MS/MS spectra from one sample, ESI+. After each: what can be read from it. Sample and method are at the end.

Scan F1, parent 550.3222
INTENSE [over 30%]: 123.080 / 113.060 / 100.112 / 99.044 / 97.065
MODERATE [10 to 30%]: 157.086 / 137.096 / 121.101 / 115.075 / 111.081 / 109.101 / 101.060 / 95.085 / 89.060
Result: Tentative composition C26H48NO11+. The call may need more than this one scan. Observed at 5.6 min.
Peak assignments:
- m/z 89.060 C4H9O2+
- m/z 95.085 C7H11+
- m/z 97.065 C6H9O+
- m/z 99.044 C5H7O2+
- m/z 101.060 C5H9O2+
- m/z 109.101 C8H13+
- m/z 111.081 C7H11O+
- m/z 113.060 C6H9O2+
- m/z 115.075 C6H11O2+
- m/z 121.101 C9H13+
- m/z 137.096 C9H13O+
- m/z 157.086 C8H13O3+

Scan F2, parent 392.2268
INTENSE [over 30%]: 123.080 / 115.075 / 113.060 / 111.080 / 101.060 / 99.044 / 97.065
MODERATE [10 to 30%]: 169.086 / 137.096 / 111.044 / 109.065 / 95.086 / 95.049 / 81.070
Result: Tentative composition C18H34NO8+. Observed at 5.6 min.
Peak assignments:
- m/z 81.070 C6H9+
- m/z 95.049 C6H7O+
- m/z 95.086 C7H11+
- m/z 97.065 C6H9O+
- m/z 99.044 C5H7O2+
- m/z 101.060 C5H9O2+
- m/z 109.065 C7H9O+
- m/z 111.044 C6H7O2+
- m/z 111.080 C7H11O+
- m/z 113.060 C6H9O2+
- m/z 115.075 C6H11O2+
- m/z 137.096 C9H13O+
- m/z 169.086 C9H13O3+

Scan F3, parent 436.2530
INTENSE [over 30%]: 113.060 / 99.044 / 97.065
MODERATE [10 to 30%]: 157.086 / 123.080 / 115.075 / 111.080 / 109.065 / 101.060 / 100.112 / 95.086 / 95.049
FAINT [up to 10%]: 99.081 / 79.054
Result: Tentative composition C20H38NO9+. Observed at 5.6 min.
Peak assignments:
- m/z 79.054 C6H7+
- m/z 95.049 C6H7O+
- m/z 95.086 C7H11+
- m/z 97.065 C6H9O+
- m/z 99.044 C5H7O2+
- m/z 99.081 C6H11O+
- m/z 101.060 C5H9O2+
- m/z 109.065 C7H9O+
- m/z 111.080 C7H11O+
- m/z 113.060 C6H9O2+
- m/z 115.075 C6H11O2+
- m/z 157.086 C8H13O3+

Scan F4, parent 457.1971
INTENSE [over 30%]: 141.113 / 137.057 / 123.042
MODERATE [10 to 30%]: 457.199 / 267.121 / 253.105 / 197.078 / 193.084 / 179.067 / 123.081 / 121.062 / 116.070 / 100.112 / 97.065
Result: Low-mass fragments fit 141.113 C6H13N4+, 116.070 C5H10NO2+, 100.112 C6H14N+, 97.065 C6H9O+. Observed at 5.6 min.

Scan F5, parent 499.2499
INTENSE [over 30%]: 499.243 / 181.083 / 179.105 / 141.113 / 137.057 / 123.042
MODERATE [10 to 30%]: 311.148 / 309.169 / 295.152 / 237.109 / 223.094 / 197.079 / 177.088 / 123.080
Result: Tentative composition C23H40NaO10+. This scan alone may not settle the call. Observed at 5.6 min.
Peak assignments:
- m/z 123.042 C5H8NaO2+
- m/z 137.057 C6H10NaO2+
- m/z 177.088 C9H14NaO2+
- m/z 179.105 C9H16NaO2+
- m/z 181.083 C8H14NaO3+
- m/z 197.079 C8H14NaO4+
- m/z 223.094 C10H16NaO4+
- m/z 237.109 C11H18NaO4+
- m/z 295.152 C14H24NaO5+
- m/z 309.169 C15H26NaO5+ loss of C8H14O5
- m/z 311.148 C14H24NaO6+ loss of C9H16O4

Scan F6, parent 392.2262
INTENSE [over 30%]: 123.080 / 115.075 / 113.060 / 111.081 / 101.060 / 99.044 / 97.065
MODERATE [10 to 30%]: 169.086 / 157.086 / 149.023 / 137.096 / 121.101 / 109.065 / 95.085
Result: Tentative composition C18H34NO8+. Observed at 5.7 min.
Peak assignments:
- m/z 95.085 C7H11+
- m/z 97.065 C6H9O+
- m/z 99.044 C5H7O2+
- m/z 101.060 C5H9O2+
- m/z 109.065 C7H9O+
- m/z 111.081 C7H11O+
- m/z 113.060 C6H9O2+
- m/z 115.075 C6H11O2+
- m/z 121.101 C9H13+
- m/z 137.096 C9H13O+
- m/z 149.023 C8H5O3+
- m/z 157.086 C8H13O3+
- m/z 169.086 C9H13O3+

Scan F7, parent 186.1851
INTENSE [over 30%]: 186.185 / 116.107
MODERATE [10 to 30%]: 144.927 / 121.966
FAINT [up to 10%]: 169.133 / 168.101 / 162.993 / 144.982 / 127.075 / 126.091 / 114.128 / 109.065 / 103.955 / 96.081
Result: Tentative composition C11H24NO+. The call may need more than this one scan. Observed at 5.7 min.
Ranked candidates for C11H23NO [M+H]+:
- 4-methyl-N-(2-methylbutyl)pentanamide, CCC(C)CNC(=O)CCC(C)C, p=0.13
- CCC(C)CNC(=O)C(C)C(C)C (in silico), p=0.05
- other, p=0.82
Peak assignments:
- m/z 116.107 C6H14NO+ loss of C5H10
- m/z 186.185 C11H24NO+ precursor

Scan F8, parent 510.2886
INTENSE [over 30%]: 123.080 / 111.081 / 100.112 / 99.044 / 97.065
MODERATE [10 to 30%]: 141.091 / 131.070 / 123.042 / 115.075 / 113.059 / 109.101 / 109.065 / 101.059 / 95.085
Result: Candidate ion formulas, none certain: C27H44NO6S+ (96% of fragment height). Under C27H44NO6S+: peaks explained: 141.091 C8H13O2+, 131.070 C6H11O3+, 115.075 C6H11O2+, 113.059 C6H9O2+, 111.081 C7H11O+, 109.101 C8H13+, 109.065 C7H9O+, 101.059 C5H9O2+, 100.112 C6H14N+, 99.044 C5H7O2+, 97.065 C6H9O+, 95.085 C7H11+. Observed at 5.6 min.

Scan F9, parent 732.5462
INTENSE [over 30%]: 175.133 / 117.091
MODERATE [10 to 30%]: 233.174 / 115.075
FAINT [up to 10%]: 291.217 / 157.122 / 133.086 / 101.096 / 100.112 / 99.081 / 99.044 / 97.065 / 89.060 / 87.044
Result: [M+NH4]+ of C36H74O13; best candidate, uncertain: PPG (12), CC(O)COC(C)COC(C)COC(C)COC(C)COC(C)COC(C)COC(C)COC(C)COC(C)COC(C)COC(C)CO. Likely class: Organooxygen compounds. Observed at 5.6 min.
Ranked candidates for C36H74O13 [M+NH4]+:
- PPG (12), CC(O)COC(C)COC(C)COC(C)COC(C)COC(C)COC(C)COC(C)COC(C)COC(C)COC(C)COC(C)CO, p=0.68
- OCCCOCCCOCCCOCCCOCCCOCCCOCCCOCCCOCCCOCCCOCCCOCCCO, p=0.05
- other, p=0.27
Peak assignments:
- m/z 87.044 C4H7O2+
- m/z 89.060 C4H9O2+
- m/z 97.065 C6H9O+
- m/z 99.081 C6H11O+
- m/z 101.096 C6H13O+
- m/z 115.075 C6H11O2+
- m/z 117.091 C6H13O2+
- m/z 133.086 C6H13O3+
- m/z 157.122 C9H17O2+
- m/z 175.133 C9H19O3+
- m/z 233.174 C12H25O4+

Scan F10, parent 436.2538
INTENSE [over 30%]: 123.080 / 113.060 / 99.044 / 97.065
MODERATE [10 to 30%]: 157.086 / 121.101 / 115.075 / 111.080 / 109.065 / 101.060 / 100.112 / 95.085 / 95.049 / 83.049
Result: Tentative composition C20H38NO9+. Observed at 5.7 min.
Peak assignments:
- m/z 83.049 C5H7O+
- m/z 95.049 C6H7O+
- m/z 95.085 C7H11+
- m/z 97.065 C6H9O+
- m/z 99.044 C5H7O2+
- m/z 101.060 C5H9O2+
- m/z 109.065 C7H9O+
- m/z 111.080 C7H11O+
- m/z 113.060 C6H9O2+
- m/z 115.075 C6H11O2+
- m/z 121.101 C9H13+
- m/z 157.086 C8H13O3+

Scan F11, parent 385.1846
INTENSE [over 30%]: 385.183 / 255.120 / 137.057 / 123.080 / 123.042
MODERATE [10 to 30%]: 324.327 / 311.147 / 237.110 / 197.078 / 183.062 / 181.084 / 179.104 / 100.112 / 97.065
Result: Low-mass fragments fit 100.112 C6H14N+, 97.065 C6H9O+. Observed at 5.6 min.

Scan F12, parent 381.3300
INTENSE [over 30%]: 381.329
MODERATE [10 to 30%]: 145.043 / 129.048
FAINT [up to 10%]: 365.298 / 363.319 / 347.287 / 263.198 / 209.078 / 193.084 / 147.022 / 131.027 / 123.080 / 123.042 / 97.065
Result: Mass differences fit H2O to 363.319. Low-mass fragments fit 97.065 C6H9O+. Observed at 5.6 min.

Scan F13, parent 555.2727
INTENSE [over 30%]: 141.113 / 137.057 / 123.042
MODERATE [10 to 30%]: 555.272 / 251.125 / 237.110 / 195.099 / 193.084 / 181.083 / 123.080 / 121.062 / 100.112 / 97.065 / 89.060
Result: Low-mass fragments fit 141.113 C6H13N4+, 100.112 C6H14N+, 97.065 C6H9O+, 89.060 C4H9O2+. Possible markers: 89.060 (polyethylene glycol unit). Observed at 5.7 min.

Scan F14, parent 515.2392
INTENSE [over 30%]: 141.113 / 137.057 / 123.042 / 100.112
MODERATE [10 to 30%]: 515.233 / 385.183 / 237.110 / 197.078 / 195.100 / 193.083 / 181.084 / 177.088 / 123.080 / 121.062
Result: Low-mass fragments fit 141.113 C6H13N4+, 100.112 C6H14N+. Observed at 5.6 min.

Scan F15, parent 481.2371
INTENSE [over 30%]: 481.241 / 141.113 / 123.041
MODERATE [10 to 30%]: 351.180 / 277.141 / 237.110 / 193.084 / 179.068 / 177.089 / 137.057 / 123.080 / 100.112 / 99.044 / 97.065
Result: Low-mass fragments fit 141.113 C6H13N4+, 100.112 C6H14N+, 99.044 C5H7O2+, 97.065 C6H9O+. Observed at 5.6 min.

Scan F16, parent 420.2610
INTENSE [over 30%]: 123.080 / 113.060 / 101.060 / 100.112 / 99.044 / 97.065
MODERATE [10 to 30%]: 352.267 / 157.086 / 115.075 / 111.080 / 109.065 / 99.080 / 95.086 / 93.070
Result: Tentative composition C20H38NO8+. This scan alone may not settle the call. Observed at 5.7 min.
Peak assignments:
- m/z 93.070 C7H9+
- m/z 95.086 C7H11+
- m/z 97.065 C6H9O+
- m/z 99.044 C5H7O2+
- m/z 99.080 C6H11O+
- m/z 101.060 C5H9O2+
- m/z 109.065 C7H9O+
- m/z 111.080 C7H11O+
- m/z 113.060 C6H9O2+
- m/z 115.075 C6H11O2+
- m/z 157.086 C8H13O3+

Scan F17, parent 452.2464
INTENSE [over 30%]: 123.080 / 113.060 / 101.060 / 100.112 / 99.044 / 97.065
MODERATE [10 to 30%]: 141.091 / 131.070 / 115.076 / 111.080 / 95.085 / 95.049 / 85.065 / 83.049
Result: Candidate ion formulas, none certain: C24H38NO5S+ (100% of fragment height). Under C24H38NO5S+: main product ions: 141.091 C8H13O2+, 131.070 C6H11O3+, 115.076 C6H11O2+, 113.060 C6H9O2+, 111.080 C7H11O+, 101.060 C5H9O2+, 100.112 C6H14N+, 99.044 C5H7O2+, 97.065 C6H9O+, 95.085 C7H11+, 95.049 C6H7O+, 85.065 C5H9O+, 83.049 C5H7O+. Observed at 5.6 min.

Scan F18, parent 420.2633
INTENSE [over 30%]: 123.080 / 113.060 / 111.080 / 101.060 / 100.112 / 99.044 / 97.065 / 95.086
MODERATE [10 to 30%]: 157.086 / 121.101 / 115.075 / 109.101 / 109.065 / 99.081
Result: Low-mass fragments fit 157.086 C8H13O3+, 121.101 C9H13+, 115.075 C6H11O2+, 113.060 C6H9O2+, 111.080 C7H11O+, 109.101 C8H13+, 109.065 C7H9O+, 101.060 C5H9O2+, 100.112 C6H14N+, 99.081 C6H11O+, 99.044 C5H7O2+, 97.065 C6H9O+, 95.086 C7H11+. Observed at 5.7 min.

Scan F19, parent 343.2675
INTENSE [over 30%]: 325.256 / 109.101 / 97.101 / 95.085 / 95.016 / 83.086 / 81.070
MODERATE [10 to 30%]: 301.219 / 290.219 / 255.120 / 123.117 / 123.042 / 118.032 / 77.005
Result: C20H39O2S+; most likely C20H38O2S as [M+H]+. No structure assigned. Observed at 5.7 min.
Peak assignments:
- m/z 77.005 C2H5OS+
- m/z 81.070 C6H9+
- m/z 83.086 C6H11+
- m/z 95.016 C2H7O2S+
- m/z 95.085 C7H11+
- m/z 97.101 C7H13+
- m/z 109.101 C8H13+
- m/z 123.117 C9H15+
- m/z 301.219 C17H33O2S+ loss of C3H6
- m/z 325.256 C20H37OS+ loss of H2O

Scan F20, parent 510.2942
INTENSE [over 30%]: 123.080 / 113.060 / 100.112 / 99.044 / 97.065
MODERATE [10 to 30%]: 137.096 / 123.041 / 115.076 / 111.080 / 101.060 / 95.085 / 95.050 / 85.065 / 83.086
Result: Low-mass fragments fit 137.096 C9H13O+, 115.076 C6H11O2+, 113.060 C6H9O2+, 111.080 C7H11O+, 101.060 C5H9O2+, 100.112 C6H14N+, 99.044 C5H7O2+, 97.065 C6H9O+, 95.085 C7H11+, 95.050 C6H7O+, 85.065 C5H9O+, 83.086 C6H11+. Observed at 5.7 min.

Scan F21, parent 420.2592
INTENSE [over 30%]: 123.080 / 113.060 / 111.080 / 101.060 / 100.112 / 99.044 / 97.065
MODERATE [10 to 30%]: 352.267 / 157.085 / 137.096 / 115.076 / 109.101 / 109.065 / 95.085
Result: Tentative composition C20H38NO8+. Observed at 5.6 min.
Peak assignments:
- m/z 95.085 C7H11+
- m/z 97.065 C6H9O+
- m/z 99.044 C5H7O2+
- m/z 101.060 C5H9O2+
- m/z 109.065 C7H9O+
- m/z 109.101 C8H13+
- m/z 111.080 C7H11O+
- m/z 113.060 C6H9O2+
- m/z 115.076 C6H11O2+
- m/z 137.096 C9H13O+
- m/z 157.085 C8H13O3+

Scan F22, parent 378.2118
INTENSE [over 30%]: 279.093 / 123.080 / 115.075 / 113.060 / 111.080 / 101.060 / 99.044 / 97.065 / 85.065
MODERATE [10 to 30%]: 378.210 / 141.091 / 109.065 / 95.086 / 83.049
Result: The ion is C17H32NO8+. This scan alone may not settle the call. Observed at 5.6 min.
Ranked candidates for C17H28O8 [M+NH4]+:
- C(OCC(COCC1CO1)(COCC1CO1)COCC1CO1)C1CO1, p=0.20
- other, p=0.80
Peak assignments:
- m/z 83.049 C5H7O+
- m/z 85.065 C5H9O+
- m/z 95.086 C7H11+
- m/z 97.065 C6H9O+
- m/z 99.044 C5H7O2+
- m/z 101.060 C5H9O2+
- m/z 109.065 C7H9O+
- m/z 111.080 C7H11O+
- m/z 113.060 C6H9O2+
- m/z 115.075 C6H11O2+
- m/z 141.091 C8H13O2+
- m/z 378.210 C17H32NO8+ precursor

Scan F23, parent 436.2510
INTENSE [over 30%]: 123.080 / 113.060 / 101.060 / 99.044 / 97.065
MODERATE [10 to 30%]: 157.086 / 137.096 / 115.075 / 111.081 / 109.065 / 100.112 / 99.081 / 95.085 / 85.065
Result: Candidate ion formulas, none certain: C24H38NO4S+ (100% of fragment height). The first would be C24H37NO4S as [M+H]+. Under C24H38NO4S+: peaks explained: 157.086 C8H13O3+, 137.096 C9H13O+, 115.075 C6H11O2+, 113.060 C6H9O2+, 111.081 C7H11O+, 109.065 C7H9O+, 101.060 C5H9O2+, 100.112 C6H14N+, 99.081 C6H11O+, 99.044 C5H7O2+, 97.065 C6H9O+, 95.085 C7H11+, 85.065 C5H9O+. Observed at 5.7 min.

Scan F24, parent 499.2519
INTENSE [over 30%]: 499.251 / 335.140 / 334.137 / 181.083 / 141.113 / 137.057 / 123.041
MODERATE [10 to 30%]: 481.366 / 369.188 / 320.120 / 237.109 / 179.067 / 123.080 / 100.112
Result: C23H40NaO10+; most likely C23H40O10 as [M+Na]+. No structure assigned. This scan alone may not settle the call. Observed at 5.6 min.
Peak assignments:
- m/z 123.041 C5H8NaO2+
- m/z 137.057 C6H10NaO2+
- m/z 179.067 C8H12NaO3+
- m/z 181.083 C8H14NaO3+
- m/z 237.109 C11H18NaO4+
- m/z 369.188 C17H30NaO7+ loss of C6H10O3
- m/z 499.251 C23H40NaO10+ precursor

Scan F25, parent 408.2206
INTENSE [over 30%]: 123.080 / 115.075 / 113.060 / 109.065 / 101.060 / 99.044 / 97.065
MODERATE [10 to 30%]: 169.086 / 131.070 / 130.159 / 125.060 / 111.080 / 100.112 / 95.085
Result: Candidate ion formulas, none certain: C22H34NO4S+ (100% of fragment height). The first would be C22H33NO4S as [M+H]+. Under C22H34NO4S+: assigned ions: 169.086 C9H13O3+, 131.070 C6H11O3+, 130.159 C8H20N+, 125.060 C7H9O2+, 115.075 C6H11O2+, 113.060 C6H9O2+, 111.080 C7H11O+, 109.065 C7H9O+, 101.060 C5H9O2+, 100.112 C6H14N+, 99.044 C5H7O2+, 97.065 C6H9O+, 95.085 C7H11+. Observed at 5.7 min.

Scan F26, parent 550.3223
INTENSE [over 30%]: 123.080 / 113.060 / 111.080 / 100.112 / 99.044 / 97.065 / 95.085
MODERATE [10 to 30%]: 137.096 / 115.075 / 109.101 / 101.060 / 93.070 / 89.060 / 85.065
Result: Tentative composition C26H48NO11+. The call may need more than this one scan. Observed at 5.7 min.
Peak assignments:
- m/z 85.065 C5H9O+
- m/z 89.060 C4H9O2+
- m/z 93.070 C7H9+
- m/z 95.085 C7H11+
- m/z 97.065 C6H9O+
- m/z 99.044 C5H7O2+
- m/z 101.060 C5H9O2+
- m/z 109.101 C8H13+
- m/z 111.080 C7H11O+
- m/z 113.060 C6H9O2+
- m/z 115.075 C6H11O2+
- m/z 137.096 C9H13O+

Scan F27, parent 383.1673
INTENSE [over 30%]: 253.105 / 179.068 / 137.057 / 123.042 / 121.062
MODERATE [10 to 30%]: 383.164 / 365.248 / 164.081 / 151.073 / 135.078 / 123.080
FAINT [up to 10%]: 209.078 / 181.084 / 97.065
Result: C17H28NaO8+; most likely C17H28O8 as [M+Na]+. No structure assigned. Observed at 5.5 min.
Peak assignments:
- m/z 97.065 C6H9O+
- m/z 121.062 C6H10NaO+
- m/z 123.042 C5H8NaO2+
- m/z 135.078 C7H12NaO+
- m/z 137.057 C6H10NaO2+
- m/z 151.073 C7H12NaO2+
- m/z 179.068 C8H12NaO3+
- m/z 181.084 C8H14NaO3+
- m/z 209.078 C9H14NaO4+ loss of C8H14O4
- m/z 253.105 C11H18NaO5+ loss of C6H10O3
- m/z 383.164 C17H28NaO8+ precursor

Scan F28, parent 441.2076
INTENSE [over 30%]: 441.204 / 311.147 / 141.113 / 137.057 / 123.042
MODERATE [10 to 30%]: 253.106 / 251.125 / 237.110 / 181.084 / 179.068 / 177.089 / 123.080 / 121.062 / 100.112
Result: C20H34NaO9+; most likely C20H34O9 as [M+Na]+. No structure assigned. Observed at 5.6 min.
Peak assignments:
- m/z 121.062 C6H10NaO+
- m/z 123.042 C5H8NaO2+
- m/z 137.057 C6H10NaO2+
- m/z 177.089 C9H14NaO2+
- m/z 179.068 C8H12NaO3+
- m/z 181.084 C8H14NaO3+
- m/z 237.110 C11H18NaO4+
- m/z 251.125 C12H20NaO4+ loss of C8H14O5
- m/z 253.106 C11H18NaO5+ loss of C9H16O4
- m/z 311.147 C14H24NaO6+ loss of C6H10O3

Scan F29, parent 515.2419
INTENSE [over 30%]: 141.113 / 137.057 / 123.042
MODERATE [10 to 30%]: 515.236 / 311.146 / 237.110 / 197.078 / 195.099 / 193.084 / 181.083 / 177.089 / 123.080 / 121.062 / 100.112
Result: Low-mass fragments fit 141.113 C6H13N4+, 100.112 C6H14N+. Observed at 5.5 min.

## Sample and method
Mass spectrometer: Q Exactive
Method: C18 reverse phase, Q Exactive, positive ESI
Run type: blank
Project: Lab ETNP 2017 and 2018
